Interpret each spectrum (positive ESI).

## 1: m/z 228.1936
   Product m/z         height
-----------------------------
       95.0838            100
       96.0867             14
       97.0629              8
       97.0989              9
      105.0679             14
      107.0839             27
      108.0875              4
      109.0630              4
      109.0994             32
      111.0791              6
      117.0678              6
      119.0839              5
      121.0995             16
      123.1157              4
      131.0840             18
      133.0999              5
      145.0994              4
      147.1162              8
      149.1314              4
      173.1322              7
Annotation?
Tentative composition C13H26NO2+. Much of the strong signal is not assigned to this ion. It comes off at 783 s.

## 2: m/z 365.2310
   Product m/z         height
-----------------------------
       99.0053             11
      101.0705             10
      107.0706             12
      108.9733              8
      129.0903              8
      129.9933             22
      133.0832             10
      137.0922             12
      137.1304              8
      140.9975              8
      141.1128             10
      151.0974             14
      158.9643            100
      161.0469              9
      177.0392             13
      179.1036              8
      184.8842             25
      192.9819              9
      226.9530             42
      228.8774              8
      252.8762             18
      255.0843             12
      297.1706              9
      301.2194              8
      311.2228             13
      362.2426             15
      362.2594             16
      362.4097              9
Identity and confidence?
By mass alone: 129.0903 C7H13O2+, 101.0705 C4H9N2O+. Formula: undetermined. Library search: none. It comes off at 796 s.

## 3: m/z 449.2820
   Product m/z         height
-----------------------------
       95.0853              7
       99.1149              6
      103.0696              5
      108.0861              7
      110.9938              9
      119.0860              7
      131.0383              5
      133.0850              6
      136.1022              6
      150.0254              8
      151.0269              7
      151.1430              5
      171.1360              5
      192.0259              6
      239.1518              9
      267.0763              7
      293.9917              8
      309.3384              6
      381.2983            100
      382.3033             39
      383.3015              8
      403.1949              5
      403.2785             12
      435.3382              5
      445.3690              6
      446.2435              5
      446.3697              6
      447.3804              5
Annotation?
By mass alone: 133.0850 C6H13O3+, 95.0853 C7H11+. Formula: undetermined. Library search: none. It comes off at 818 s.

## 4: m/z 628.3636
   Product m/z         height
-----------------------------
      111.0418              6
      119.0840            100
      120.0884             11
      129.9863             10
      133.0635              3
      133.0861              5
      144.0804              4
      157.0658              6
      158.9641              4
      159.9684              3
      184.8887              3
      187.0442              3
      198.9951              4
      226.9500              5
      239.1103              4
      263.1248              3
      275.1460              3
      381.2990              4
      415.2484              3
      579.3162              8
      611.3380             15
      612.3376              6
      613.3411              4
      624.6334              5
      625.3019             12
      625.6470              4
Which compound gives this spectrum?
Losses from the precursor: NH3 to 611.3380. By mass alone: 119.0840 C9H11+. Formula: undetermined. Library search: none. It comes off at 824 s.

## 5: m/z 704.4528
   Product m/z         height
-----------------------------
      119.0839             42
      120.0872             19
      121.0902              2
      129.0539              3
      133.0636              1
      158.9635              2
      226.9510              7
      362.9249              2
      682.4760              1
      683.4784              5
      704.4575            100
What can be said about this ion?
By mass alone: 129.0539 C6H9O3+, 119.0839 C9H11+. Formula: undetermined. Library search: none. It comes off at 838 s.

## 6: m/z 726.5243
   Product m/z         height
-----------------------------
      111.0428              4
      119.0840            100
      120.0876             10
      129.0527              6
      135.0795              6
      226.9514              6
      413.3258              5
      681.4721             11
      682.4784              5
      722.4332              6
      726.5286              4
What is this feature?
By mass alone: 135.0795 C9H11O+, 119.0840 C9H11+. Formula: undetermined. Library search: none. It comes off at 839 s.

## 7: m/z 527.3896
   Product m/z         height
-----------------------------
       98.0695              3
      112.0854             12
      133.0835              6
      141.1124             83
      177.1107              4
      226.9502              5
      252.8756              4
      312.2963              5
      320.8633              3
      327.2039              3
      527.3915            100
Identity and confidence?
By mass alone: 141.1124 C6H13N4+, 112.0854 C5H10N3+. Formula: undetermined. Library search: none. It comes off at 853 s.

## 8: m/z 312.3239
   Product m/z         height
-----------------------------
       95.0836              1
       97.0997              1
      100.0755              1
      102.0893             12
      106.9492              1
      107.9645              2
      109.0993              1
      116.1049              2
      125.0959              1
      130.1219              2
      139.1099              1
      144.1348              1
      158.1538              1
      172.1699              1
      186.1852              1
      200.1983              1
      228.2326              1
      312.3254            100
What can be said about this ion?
Tentative composition C20H42NO+. It comes off at 854 s.

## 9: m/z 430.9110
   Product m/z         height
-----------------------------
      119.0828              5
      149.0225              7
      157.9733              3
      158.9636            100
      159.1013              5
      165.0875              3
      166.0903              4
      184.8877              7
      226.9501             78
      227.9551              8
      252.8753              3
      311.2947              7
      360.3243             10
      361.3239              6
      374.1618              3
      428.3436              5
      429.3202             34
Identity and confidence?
Reads as inorganic or metal-containing ion. (p = 0.80). It comes off at 857 s.

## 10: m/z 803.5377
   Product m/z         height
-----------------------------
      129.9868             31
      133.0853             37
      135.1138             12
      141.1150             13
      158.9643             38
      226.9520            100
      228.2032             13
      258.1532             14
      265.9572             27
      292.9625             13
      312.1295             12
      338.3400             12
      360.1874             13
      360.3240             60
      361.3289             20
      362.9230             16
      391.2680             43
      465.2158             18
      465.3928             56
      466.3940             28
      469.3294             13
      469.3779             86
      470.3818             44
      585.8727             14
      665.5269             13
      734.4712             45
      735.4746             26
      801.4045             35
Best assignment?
Ion formula C48H76NaO8+; adduct and structure open. This scan alone may not settle the call. It comes off at 858 s.

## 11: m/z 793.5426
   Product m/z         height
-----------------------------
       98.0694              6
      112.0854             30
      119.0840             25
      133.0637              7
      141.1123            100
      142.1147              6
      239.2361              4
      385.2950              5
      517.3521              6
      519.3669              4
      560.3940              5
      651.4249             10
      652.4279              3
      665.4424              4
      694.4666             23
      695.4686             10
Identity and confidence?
By mass alone: 141.1123 C6H13N4+, 119.0840 C9H11+, 112.0854 C5H10N3+. Formula: undetermined. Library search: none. It comes off at 901 s.

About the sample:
Organism or sample type: Xenorhabdus
Acquired on: impact
Preparation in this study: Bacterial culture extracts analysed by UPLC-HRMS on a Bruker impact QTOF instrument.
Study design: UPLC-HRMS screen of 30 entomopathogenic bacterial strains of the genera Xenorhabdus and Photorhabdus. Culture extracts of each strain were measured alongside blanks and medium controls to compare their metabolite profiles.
Study: Xenorhabdus Photorhabdus GoetheUni
